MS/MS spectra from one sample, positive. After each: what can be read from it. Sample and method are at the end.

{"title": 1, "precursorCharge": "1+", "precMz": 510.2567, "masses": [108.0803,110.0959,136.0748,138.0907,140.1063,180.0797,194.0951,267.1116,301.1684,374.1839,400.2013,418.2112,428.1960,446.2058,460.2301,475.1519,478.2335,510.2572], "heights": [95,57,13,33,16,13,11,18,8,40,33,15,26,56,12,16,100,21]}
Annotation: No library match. No formula scored well. Low-mass fragments fit 140.1063 C8H14NO+, 138.0907 C8H12NO+, 136.0748 C8H10NO+, 110.0959 C7H12N+, 108.0803 C7H10N+. Retention 282 s.

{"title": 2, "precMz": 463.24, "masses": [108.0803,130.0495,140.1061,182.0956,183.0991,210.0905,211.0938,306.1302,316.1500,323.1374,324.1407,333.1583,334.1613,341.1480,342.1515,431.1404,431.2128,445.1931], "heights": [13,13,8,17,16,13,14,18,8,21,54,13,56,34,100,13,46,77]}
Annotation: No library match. No formula scored well. Low-mass fragments fit 140.1061 C8H14NO+, 130.0495 C5H8NO3+, 108.0803 C7H10N+. Retention 283 s.

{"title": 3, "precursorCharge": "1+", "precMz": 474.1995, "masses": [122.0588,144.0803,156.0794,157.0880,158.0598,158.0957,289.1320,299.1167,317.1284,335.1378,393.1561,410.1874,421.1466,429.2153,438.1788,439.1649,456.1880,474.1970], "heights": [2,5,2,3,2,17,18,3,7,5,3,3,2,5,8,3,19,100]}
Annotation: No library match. No formula scored well. Low-mass fragments fit 158.0957 C11H12N+, 144.0803 C10H10N+. Retention 286 s.

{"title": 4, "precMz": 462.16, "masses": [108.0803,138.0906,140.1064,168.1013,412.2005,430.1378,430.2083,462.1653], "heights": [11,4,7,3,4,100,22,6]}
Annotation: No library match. No formula scored well. Low-mass fragments fit 140.1064 C8H14NO+, 108.0803 C7H10N+. Retention 288 s.

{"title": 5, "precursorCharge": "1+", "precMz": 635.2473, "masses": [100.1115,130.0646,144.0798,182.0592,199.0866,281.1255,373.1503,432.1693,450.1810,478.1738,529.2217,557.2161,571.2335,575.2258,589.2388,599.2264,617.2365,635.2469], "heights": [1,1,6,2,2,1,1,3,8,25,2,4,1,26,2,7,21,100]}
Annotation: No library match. No formula scored well. Low-mass fragments fit 144.0798 C10H10N+, 130.0646 C9H8N+, 100.1115 C6H14N+. Retention 291 s.

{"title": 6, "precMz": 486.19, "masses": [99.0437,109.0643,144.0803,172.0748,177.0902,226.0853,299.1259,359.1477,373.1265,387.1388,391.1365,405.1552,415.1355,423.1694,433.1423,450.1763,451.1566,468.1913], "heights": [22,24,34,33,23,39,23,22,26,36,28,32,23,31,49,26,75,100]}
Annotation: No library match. No formula scored well. Low-mass fragments fit 144.0803 C10H10N+, 109.0643 C7H9O+, 99.0437 C5H7O2+. Retention 291 s.

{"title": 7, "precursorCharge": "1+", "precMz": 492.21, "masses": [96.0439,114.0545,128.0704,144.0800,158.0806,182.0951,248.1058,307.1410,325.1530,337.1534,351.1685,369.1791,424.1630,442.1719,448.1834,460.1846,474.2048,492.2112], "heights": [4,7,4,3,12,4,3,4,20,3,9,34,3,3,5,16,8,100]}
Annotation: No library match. No formula scored well. Low-mass fragments fit 158.0806 C7H12NO3+, 144.0800 C10H10N+, 128.0704 C6H10NO2+, 114.0545 C5H8NO2+, 96.0439 C5H6NO+. Retention 292 s.

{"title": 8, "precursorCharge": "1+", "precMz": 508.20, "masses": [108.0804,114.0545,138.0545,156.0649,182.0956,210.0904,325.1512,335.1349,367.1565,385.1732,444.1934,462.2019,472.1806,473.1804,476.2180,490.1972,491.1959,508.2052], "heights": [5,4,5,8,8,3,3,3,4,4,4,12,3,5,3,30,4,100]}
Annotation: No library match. No formula scored well. Low-mass fragments fit 156.0649 C7H10NO3+, 138.0545 C7H8NO2+, 114.0545 C5H8NO2+, 108.0804 C7H10N+. Retention 296 s.

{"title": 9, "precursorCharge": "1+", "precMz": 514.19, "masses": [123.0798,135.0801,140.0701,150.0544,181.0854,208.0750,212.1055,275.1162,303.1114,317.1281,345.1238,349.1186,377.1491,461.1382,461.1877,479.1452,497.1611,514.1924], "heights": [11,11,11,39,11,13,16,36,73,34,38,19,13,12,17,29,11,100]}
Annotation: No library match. No formula scored well. Low-mass fragments fit 140.0701 C7H10NO2+, 135.0801 C9H11O+, 123.0798 C8H11O+. Retention 296 s.

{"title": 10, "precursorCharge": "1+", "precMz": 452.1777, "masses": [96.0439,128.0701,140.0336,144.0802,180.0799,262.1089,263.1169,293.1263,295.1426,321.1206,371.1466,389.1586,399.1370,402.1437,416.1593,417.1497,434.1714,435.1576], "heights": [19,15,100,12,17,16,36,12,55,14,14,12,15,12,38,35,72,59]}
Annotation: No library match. No formula scored well. Low-mass fragments fit 144.0802 C10H10N+, 140.0336 C6H6NO3+, 128.0701 C6H10NO2+, 96.0439 C5H6NO+. Retention 297 s.

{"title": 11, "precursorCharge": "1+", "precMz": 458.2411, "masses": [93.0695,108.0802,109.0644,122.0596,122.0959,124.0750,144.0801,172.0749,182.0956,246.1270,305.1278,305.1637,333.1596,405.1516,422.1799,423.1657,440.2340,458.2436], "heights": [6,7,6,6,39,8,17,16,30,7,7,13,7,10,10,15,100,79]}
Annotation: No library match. No formula scored well. Low-mass fragments fit 144.0801 C10H10N+, 124.0750 C7H10NO+, 122.0959 C8H12N+, 122.0596 C7H8NO+, 109.0644 C7H9O+, 108.0802 C7H10N+, 93.0695 C7H9+. Retention 305 s.

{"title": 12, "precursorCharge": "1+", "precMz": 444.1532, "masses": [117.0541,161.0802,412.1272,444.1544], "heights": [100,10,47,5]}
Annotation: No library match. No formula scored well. Low-mass fragments fit 161.0802 C7H13O4+, 117.0541 C5H9O3+. Retention 307 s.

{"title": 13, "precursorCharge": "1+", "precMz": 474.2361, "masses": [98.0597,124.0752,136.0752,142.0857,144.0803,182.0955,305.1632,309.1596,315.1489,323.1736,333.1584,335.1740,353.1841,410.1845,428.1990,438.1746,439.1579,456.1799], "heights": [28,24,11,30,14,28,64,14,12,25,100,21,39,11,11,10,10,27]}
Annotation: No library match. No formula scored well. Low-mass fragments fit 144.0803 C10H10N+, 142.0857 C7H12NO2+, 136.0752 C8H10NO+, 124.0752 C7H10NO+, 98.0597 C5H8NO+. Retention 309 s.

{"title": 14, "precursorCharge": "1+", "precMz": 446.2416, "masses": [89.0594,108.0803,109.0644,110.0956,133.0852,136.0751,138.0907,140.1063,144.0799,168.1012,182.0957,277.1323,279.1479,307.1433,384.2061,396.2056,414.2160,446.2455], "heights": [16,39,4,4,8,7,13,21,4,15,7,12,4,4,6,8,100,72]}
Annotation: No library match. No formula scored well. Low-mass fragments fit 168.1012 C9H14NO2+, 140.1063 C8H14NO+, 138.0907 C8H12NO+, 136.0751 C8H10NO+, 133.0852 C6H13O3+, 108.0803 C7H10N+, 89.0594 C4H9O2+. Commonly read as 89.0594 (polyethylene glycol unit), though other structures fit. Retention 315 s.

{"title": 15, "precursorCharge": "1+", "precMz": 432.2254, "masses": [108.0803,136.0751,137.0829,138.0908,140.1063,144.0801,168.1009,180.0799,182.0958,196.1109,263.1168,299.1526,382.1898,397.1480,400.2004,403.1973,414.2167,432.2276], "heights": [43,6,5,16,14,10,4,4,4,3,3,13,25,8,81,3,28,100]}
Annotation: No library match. No formula scored well. Low-mass fragments fit 144.0801 C10H10N+, 140.1063 C8H14NO+, 138.0908 C8H12NO+, 136.0751 C8H10NO+, 108.0803 C7H10N+. Retention 317 s.

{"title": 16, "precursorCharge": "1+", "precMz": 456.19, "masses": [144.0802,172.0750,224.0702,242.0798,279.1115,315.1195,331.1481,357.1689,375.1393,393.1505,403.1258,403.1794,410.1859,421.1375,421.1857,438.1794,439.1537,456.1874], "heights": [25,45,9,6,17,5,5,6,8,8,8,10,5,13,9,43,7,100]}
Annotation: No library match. No formula scored well. Low-mass fragments fit 144.0802 C10H10N+. Retention 320 s.

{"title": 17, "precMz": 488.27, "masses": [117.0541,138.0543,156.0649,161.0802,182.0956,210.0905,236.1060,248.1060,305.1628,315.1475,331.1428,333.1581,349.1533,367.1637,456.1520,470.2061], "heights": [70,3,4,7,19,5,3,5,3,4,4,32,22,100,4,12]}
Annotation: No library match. No formula scored well. Low-mass fragments fit 161.0802 C7H13O4+, 117.0541 C5H9O3+. Retention 321 s.

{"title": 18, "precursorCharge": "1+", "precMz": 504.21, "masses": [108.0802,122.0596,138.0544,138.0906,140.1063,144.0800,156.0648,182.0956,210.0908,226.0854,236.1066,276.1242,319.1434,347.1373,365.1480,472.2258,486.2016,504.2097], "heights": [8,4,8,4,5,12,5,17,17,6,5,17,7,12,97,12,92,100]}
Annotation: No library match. No formula scored well. Low-mass fragments fit 156.0648 C7H10NO3+, 144.0800 C10H10N+, 140.1063 C8H14NO+, 138.0544 C7H8NO2+, 108.0802 C7H10N+. Retention 323 s.

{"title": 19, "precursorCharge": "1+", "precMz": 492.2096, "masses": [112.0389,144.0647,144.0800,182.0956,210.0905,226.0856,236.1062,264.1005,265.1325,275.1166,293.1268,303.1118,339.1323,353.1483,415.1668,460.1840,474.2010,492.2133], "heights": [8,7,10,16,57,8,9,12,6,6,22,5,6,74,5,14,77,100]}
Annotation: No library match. No formula scored well. Low-mass fragments fit 144.0800 C10H10N+, 144.0647 C6H10NO3+, 112.0389 C5H6NO2+. Retention 326 s.

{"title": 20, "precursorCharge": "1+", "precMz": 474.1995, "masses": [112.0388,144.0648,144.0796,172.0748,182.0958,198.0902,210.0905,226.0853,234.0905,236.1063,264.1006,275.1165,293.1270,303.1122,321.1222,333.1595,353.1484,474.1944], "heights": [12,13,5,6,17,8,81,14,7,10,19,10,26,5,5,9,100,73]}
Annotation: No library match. No formula scored well. Low-mass fragments fit 144.0648 C6H10NO3+, 112.0388 C5H6NO2+. Retention 326 s.

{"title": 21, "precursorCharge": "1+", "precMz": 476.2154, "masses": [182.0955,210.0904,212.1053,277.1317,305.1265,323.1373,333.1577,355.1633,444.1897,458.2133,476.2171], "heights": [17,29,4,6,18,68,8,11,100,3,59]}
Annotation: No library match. No formula scored well. Retention 328 s.

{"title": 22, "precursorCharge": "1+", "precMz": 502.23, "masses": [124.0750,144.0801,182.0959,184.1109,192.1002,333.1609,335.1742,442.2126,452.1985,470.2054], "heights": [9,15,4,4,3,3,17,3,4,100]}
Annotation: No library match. No formula scored well. Low-mass fragments fit 144.0801 C10H10N+, 124.0750 C7H10NO+. Retention 333 s.

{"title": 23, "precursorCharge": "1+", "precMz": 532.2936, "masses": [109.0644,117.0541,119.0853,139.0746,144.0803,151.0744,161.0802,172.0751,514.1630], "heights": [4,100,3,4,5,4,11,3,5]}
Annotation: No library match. No formula scored well. Low-mass fragments fit 161.0802 C7H13O4+, 144.0803 C10H10N+, 117.0541 C5H9O3+. Retention 336 s.

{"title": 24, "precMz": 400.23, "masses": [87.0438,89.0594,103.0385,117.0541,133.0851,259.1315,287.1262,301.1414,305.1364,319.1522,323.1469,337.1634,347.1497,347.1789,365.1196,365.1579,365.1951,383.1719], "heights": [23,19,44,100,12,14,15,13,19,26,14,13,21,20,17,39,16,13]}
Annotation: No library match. No formula scored well. Low-mass fragments fit 133.0851 C6H13O3+, 117.0541 C5H9O3+, 103.0385 C4H7O3+, 89.0594 C4H9O2+, 87.0438 C4H7O2+. Commonly read as 89.0594 (polyethylene glycol unit), though other structures fit. Retention 341 s.

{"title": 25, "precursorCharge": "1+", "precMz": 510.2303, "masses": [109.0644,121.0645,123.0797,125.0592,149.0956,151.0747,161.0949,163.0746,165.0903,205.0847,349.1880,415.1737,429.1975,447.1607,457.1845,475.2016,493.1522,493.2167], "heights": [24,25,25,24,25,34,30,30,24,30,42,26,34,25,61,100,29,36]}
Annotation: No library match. No formula scored well. Low-mass fragments fit 165.0903 C10H13O2+, 161.0949 C11H13O+, 151.0747 C9H11O2+, 149.0956 C10H13O+, 125.0592 C7H9O2+, 123.0797 C8H11O+, 121.0645 C8H9O+, 109.0644 C7H9O+. Retention 342 s.

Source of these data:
Source given for the study: environmental samples
Acquired on: Q Exactive
Preparation in this study: Soil water solid phase extraction (PPL), eluted with methanol; reverse phase C18 LC-MS/MS, Q Exactive, positive electrospray.
Extract: solid phase extraction (PPL), methanol
Method: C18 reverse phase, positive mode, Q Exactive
Setting: Amazon rain-forest soil
Material: soil dissolved organic matter
Data set: Soil DOM
Keywords: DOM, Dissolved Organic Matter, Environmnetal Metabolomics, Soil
